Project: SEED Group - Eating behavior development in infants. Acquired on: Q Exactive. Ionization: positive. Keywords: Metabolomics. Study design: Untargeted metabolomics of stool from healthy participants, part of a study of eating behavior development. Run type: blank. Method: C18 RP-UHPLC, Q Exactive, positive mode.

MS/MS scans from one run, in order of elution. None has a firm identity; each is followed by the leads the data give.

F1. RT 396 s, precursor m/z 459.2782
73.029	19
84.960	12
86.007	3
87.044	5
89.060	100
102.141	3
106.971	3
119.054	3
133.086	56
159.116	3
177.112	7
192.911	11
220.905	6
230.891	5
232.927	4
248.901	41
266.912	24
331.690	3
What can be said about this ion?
Tentatively decaethylene glycol, OCCOCCOCCOCCOCCOCCOCCOCCOCCOCCO (C20H42O11, [M+H]+). A better scan would help confirm this.
Peaks:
73.029 = C3H5O2+
87.044 = C4H7O2+
89.060 = C4H9O2+
133.086 = C6H13O3+
177.112 = C8H17O4+
Structure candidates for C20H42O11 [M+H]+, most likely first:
decaethylene glycol, OCCOCCOCCOCCOCCOCCOCCOCCOCCOCCO, p=0.59
other, p=0.41

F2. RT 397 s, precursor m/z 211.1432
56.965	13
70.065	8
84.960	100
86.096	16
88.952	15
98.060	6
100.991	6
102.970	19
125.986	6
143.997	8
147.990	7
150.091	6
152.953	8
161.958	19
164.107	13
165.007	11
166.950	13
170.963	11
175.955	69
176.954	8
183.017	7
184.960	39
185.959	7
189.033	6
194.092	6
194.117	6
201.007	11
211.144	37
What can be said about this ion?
Ion formula probably C11H19N2O2+. A better scan would help confirm this. Much of the strong signal is not assigned to this ion.

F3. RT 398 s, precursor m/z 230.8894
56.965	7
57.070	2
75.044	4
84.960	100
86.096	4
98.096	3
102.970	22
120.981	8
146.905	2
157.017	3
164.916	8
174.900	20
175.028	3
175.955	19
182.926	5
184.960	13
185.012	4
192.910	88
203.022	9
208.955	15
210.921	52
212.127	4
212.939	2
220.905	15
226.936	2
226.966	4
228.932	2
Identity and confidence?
Likely inorganic or metal-containing ion.

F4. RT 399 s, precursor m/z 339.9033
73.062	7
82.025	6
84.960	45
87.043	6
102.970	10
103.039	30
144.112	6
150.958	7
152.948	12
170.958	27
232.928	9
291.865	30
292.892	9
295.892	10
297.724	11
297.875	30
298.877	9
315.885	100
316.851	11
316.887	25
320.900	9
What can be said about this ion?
Likely inorganic or metal-containing ion.

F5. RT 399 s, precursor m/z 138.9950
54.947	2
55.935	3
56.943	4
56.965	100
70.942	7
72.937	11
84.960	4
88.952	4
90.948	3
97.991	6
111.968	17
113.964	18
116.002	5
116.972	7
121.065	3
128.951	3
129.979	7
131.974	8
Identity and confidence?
Likely inorganic or metal-containing ion.

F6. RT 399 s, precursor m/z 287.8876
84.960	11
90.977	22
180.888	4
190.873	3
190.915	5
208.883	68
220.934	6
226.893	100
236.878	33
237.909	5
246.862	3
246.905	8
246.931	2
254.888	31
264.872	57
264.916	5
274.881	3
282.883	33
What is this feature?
Likely inorganic or metal-containing ion.

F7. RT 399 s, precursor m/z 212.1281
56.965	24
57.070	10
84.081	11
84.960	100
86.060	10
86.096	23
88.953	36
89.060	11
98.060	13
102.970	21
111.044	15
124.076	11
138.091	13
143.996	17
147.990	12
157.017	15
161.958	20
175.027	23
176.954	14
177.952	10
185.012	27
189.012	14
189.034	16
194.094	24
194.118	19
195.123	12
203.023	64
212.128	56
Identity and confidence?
Composition C11H18NO3+; not identified further. Much of the strong signal is not assigned to this ion.

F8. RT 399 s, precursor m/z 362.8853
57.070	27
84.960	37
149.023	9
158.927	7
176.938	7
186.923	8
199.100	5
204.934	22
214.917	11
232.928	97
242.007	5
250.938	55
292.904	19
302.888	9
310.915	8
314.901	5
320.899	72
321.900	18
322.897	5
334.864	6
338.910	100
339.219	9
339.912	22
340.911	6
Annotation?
Likely inorganic or metal-containing ion.
